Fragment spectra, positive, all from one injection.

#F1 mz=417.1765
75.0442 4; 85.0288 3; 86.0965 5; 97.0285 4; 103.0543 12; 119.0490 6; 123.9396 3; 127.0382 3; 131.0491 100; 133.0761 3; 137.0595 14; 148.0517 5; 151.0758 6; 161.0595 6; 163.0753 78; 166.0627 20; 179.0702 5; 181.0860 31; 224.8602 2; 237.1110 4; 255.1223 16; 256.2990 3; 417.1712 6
Ion formula probably C19H29O10+. Another ion of the same compound would help confirm this. (p = 0.70). Elutes at 109 s.
Fragment ions: 417.1712 precursor; 255.1223 C13H19O5+; 181.0860 C10H13O3+; 179.0702 C10H11O3+; 166.0627 C9H10O3+•; 163.0753 C10H11O2+; 161.0595 C10H9O2+; 151.0758 C9H11O2+; 137.0595 C8H9O2+; 131.0491 C9H7O+; 119.0490 C8H7O+; 103.0543 C8H7+

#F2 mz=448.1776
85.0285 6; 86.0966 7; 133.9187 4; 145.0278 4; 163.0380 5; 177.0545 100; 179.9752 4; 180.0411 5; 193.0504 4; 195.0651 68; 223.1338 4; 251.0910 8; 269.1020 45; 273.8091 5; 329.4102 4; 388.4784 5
Low-mass fragments fit 86.0966 C5H12N+, 85.0285 C4H5O2+. Elutes at 116 s.

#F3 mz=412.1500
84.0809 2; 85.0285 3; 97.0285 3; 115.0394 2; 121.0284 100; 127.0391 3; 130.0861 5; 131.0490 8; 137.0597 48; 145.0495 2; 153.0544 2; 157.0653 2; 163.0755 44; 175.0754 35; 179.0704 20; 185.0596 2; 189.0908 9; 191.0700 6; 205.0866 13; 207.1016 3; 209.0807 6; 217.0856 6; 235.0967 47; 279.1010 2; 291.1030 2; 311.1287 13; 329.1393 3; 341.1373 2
Low-mass fragments fit 130.0861 C6H12NO2+. Candidate ion formulas, none certain: C21H22N3O6+ (score 0.23, explains 100%). Elutes at 121 s.

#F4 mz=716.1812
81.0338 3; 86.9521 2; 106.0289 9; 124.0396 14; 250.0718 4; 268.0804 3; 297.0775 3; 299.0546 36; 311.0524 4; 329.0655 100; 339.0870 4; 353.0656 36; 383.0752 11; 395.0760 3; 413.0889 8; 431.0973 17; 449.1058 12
Likely formula C33H33NO17 ([M+H]+, ion C33H34NO17+). Likely class: Flavonoids. (p = 0.86). Elutes at 133 s.
Fragment ions: 431.0973 C21H19O10+; 383.0752 C20H15O8+; 353.0656 C19H13O7+; 339.0870 C19H15O6+; 329.0655 C17H13O7+; 299.0546 C16H11O6+; 124.0396 C6H6NO2+; 106.0289 C6H4NO+

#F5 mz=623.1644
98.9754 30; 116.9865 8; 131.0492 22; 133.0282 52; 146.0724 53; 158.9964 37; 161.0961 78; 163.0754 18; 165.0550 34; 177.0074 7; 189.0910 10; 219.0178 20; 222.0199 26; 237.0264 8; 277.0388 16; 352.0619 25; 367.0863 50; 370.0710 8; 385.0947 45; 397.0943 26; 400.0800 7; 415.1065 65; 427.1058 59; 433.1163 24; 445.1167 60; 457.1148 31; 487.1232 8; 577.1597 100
Neutral losses: CH2O2 to 577.1597. Candidate ion formulas, none certain: C25H35O16S+ (score 0.16, explains 96%). Elutes at 133 s.

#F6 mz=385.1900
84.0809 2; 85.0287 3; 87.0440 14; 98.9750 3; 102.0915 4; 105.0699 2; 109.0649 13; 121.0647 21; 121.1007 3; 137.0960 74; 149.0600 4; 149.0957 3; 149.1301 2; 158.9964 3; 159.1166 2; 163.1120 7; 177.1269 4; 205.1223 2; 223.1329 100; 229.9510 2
Low-mass fragments fit 163.1120 C11H15O+, 137.0960 C9H13O+, 121.0647 C8H9O+, 109.0649 C7H9O+, 87.0440 C4H7O2+. Elutes at 139 s.

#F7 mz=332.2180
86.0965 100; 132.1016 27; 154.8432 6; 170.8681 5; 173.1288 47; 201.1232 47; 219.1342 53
Tentatively Leu-Ser-Ile, CCC(C)C(NC(=O)C(CO)NC(=O)C(N)CC(C)C)C(=O)O or a related isomer (C15H29N3O5, [M+H]+). (p = 0.51). Elutes at 140 s.
Possible structures for C15H29N3O5 [M+H]+ (probability): Ile-Ser-Ile, CCC(C)C(N)C(=O)NC(CO)C(=O)NC(C(=O)O)C(C)CC, p=0.11; Leu-Ser-Leu, CC(C)CC(N)C(=O)NC(CO)C(=O)NC(CC(C)C)C(=O)O, p=0.06; Ile-Ser-Leu, CCC(C)C(N)C(=O)NC(CO)C(=O)NC(CC(C)C)C(=O)O, p=0.04; Leu-Ser-Ile, CCC(C)C(NC(=O)C(CO)NC(=O)C(N)CC(C)C)C(=O)O, p=0.04; not listed, p=0.75
Fragment ions: 219.1342 C9H19N2O4+; 201.1232 C9H17N2O3+; 173.1288 C8H17N2O2+; 132.1016 C6H14NO2+; 86.0965 C5H12N+

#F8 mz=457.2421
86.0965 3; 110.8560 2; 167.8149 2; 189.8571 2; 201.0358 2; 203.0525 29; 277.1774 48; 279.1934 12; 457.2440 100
Neutral losses: C6H12O6 to 277.1774. Low-mass fragments fit 86.0965 C5H12N+. Elutes at 146 s.

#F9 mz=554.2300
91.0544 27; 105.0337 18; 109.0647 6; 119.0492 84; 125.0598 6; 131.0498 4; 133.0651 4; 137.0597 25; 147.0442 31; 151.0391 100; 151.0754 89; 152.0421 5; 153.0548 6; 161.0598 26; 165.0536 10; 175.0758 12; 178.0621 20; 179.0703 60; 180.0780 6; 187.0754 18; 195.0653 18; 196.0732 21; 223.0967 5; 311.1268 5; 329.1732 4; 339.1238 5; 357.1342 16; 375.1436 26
Low-mass fragments fit 153.0548 C8H9O3+, 125.0598 C7H9O2+, 109.0647 C7H9O+, 91.0544 C7H7+. Candidate ion formulas, none certain: C30H37NO7P+ (score 0.14, explains 97%). Elutes at 154 s.

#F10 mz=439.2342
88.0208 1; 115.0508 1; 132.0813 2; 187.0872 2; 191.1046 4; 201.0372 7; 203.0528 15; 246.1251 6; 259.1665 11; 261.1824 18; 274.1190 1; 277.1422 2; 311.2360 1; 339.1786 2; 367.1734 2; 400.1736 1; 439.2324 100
Low-mass fragments fit 132.0813 C9H10N+, 115.0508 C4H7N2O2+. Elutes at 170 s.

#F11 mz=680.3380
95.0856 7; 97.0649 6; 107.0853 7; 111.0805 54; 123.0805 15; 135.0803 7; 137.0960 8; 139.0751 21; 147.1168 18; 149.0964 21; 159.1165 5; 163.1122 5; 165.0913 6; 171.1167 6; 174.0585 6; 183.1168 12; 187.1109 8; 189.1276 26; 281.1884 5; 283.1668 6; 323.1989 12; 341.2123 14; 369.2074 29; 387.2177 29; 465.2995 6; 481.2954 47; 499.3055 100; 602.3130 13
Low-mass fragments fit 171.1167 C13H15+, 165.0913 C10H13O2+, 163.1122 C11H15O+, 159.1165 C12H15+, 149.0964 C10H13O+, 147.1168 C11H15+, 137.0960 C9H13O+, 135.0803 C9H11O+, 123.0805 C8H11O+, 111.0805 C7H11O+, 107.0853 C8H11+, 97.0649 C6H9O+, 95.0856 C7H11+. Elutes at 207 s.

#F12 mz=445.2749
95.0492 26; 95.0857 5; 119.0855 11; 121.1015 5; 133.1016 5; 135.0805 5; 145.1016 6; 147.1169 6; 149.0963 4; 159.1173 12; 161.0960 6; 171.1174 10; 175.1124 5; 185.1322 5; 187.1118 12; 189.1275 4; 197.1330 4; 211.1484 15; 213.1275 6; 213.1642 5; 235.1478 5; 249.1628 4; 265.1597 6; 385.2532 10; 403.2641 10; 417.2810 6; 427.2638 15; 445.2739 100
Ion formula probably C30H37O3+. Another ion of the same compound would help confirm this. (p = 0.64). Elutes at 266 s.
Fragment ions: 445.2739 precursor; 427.2638 C30H35O2+ (loss of H2O); 403.2641 C28H35O2+ (loss of C2H2O); 385.2532 C28H33O+ (loss of C2H4O2); 265.1597 C19H21O+; 235.1478 C18H19+; 213.1642 C16H21+; 213.1275 C15H17O+; 211.1484 C16H19+; 197.1330 C15H17+; 189.1275 C13H17O+; 187.1118 C13H15O+; 185.1322 C14H17+; 175.1124 C12H15O+; 171.1174 C13H15+; 161.0960 C11H13O+; 159.1173 C12H15+; 149.0963 C10H13O+; 147.1169 C11H15+; 145.1016 C11H13+; 135.0805 C9H11O+; 133.1016 C10H13+; 121.1015 C9H13+; 119.0855 C9H11+; 95.0857 C7H11+; 95.0492 C6H7O+

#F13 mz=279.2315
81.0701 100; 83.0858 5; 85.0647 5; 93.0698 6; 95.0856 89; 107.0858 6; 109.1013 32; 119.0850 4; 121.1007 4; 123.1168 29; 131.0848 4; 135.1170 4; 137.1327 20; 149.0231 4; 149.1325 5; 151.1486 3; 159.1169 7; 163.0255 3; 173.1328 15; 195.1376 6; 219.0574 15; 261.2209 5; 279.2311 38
Probably FA 18:3, C18H30O2, as [M+H]+. (p = 0.82). Elutes at 312 s.
Fragment ions: 279.2311 precursor; 261.2209 C18H29O+ (loss of H2O); 195.1376 C12H19O2+ (loss of C6H12); 149.1325 C11H17+; 137.1327 C10H17+; 135.1170 C10H15+; 131.0848 C10H11+; 123.1168 C9H15+; 119.0850 C9H11+; 109.1013 C8H13+; 107.0858 C8H11+; 95.0856 C7H11+; 93.0698 C7H9+; 85.0647 C5H9O+; 83.0858 C6H11+; 81.0701 C6H9+

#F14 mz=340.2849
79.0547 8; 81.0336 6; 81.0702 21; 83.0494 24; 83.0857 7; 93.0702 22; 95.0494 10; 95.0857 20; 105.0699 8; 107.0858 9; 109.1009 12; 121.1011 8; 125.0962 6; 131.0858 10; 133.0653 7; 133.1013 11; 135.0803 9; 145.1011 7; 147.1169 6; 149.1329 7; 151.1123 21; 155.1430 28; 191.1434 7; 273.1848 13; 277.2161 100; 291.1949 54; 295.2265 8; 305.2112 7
Likely formula C20H34O3 ([M+NH4]+, ion C20H38NO3+). (p = 0.85). Elutes at 317 s.
Fragment ions: 295.2265 C18H31O3+ (loss of C2H7N); 277.2161 C18H29O2+ (loss of C2H9NO); 155.1430 C10H19O+; 151.1123 C10H15O+; 149.1329 C11H17+; 147.1169 C11H15+; 145.1011 C11H13+; 135.0803 C9H11O+; 133.1013 C10H13+; 133.0653 C9H9O+; 131.0858 C10H11+; 125.0962 C8H13O+; 121.1011 C9H13+; 109.1009 C8H13+; 107.0858 C8H11+; 105.0699 C8H9+; 95.0857 C7H11+; 95.0494 C6H7O+; 93.0702 C7H9+; 83.0857 C6H11+; 83.0494 C5H7O+; 81.0702 C6H9+; 81.0336 C5H5O+; 79.0547 C6H7+

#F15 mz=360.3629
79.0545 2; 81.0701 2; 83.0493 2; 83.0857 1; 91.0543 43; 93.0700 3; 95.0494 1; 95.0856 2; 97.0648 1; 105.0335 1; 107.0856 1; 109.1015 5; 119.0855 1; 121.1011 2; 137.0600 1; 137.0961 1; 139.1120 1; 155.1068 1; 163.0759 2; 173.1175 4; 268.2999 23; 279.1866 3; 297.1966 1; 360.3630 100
Likely Cetalkonium, CCCCCCCCCCCCCCCC[N+](C)(C)Cc1ccccc1 or a close isomer (C25H46N, [M]+). Likely class: Benzene and substituted derivatives. (p = 0.89). Elutes at 321 s.
Possible structures for C25H46N [M]+ (probability): Cetalkonium, CCCCCCCCCCCCCCCC[N+](C)(C)Cc1ccccc1, p=0.89; not listed, p=0.11
Fragment ions: 360.3630 precursor; 268.2999 C18H38N+ (loss of C7H8); 109.1015 C8H13+; 95.0856 C7H11+; 93.0700 C7H9+; 91.0543 C7H7+; 81.0701 C6H9+

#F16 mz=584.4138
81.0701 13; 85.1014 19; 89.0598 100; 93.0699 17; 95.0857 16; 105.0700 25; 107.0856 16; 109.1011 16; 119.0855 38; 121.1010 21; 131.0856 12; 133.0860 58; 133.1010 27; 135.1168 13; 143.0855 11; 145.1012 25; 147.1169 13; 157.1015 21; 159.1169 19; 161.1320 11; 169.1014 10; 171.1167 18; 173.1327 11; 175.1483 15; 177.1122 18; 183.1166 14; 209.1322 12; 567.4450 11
Low-mass fragments fit 173.1327 C13H17+, 171.1167 C13H15+, 169.1014 C13H13+, 161.1320 C12H17+, 159.1169 C12H15+, 157.1015 C12H13+, 147.1169 C11H15+, 145.1012 C11H13+, 143.0855 C11H11+, 135.1168 C10H15+, 133.1010 C10H13+, 133.0860 C6H13O3+, 131.0856 C10H11+, 121.1010 C9H13+, 119.0855 C9H11+, 109.1011 C8H13+, 107.0856 C8H11+, 105.0700 C8H9+, 95.0857 C7H11+, 93.0699 C7H9+, 89.0598 C4H9O2+, 85.1014 C6H13+, 81.0701 C6H9+. Candidate ion formulas, none certain: C30H59NNaO8+ (score 0.10, explains 100%). Elutes at 341 s.

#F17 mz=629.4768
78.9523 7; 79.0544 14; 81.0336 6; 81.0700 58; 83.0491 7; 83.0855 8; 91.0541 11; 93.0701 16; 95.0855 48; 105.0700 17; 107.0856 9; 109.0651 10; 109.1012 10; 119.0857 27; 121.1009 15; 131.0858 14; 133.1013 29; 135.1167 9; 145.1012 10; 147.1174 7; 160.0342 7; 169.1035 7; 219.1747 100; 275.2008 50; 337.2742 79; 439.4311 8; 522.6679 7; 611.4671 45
Neutral losses: H2O to 611.4671. Candidate ion formulas, none certain: C39H65O6+ (score 0.88, explains 100%). The first would be C39H64O6 as [M+H]+. Assuming C39H65O6+: assigned ions: 611.4671 C39H63O5+, 439.4311 C32H55+, 337.2742 C21H37O3+, 275.2008 C18H27O2+, 219.1747 C15H23O+, 147.1174 C11H15+, 145.1012 C11H13+, 135.1167 C10H15+, 133.1013 C10H13+, 131.0858 C10H11+, 121.1009 C9H13+, 119.0857 C9H11+, 109.1012 C8H13+, 109.0651 C7H9O+, 107.0856 C8H11+, 105.0700 C8H9+, 95.0855 C7H11+, 93.0701 C7H9+, 91.0541 C7H7+, 83.0855 C6H11+, 83.0491 C5H7O+, 81.0700 C6H9+, 81.0336 C5H5O+, 79.0544 C6H7+. Elutes at 370 s.

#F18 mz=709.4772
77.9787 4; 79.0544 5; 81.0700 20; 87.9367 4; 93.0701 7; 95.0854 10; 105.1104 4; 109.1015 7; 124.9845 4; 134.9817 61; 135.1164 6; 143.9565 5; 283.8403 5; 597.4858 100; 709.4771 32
Likely formula C38H71O8P ([M+Na]+, ion C38H71NaO8P+). Elutes at 402 s.

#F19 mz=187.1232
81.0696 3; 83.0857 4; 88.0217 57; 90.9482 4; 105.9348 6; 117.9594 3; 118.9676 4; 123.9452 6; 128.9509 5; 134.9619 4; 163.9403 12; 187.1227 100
Low-mass fragments fit 83.0857 C6H11+, 81.0696 C6H9+. Elutes at 532 s.

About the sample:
Organism: Cucumis melo
Mass spectrometer: q-exactive
Treatment: untreated seeds (control)
Material: stem
Time: 45 days plant
Data set: Bacterized plants 2 - control and 3610
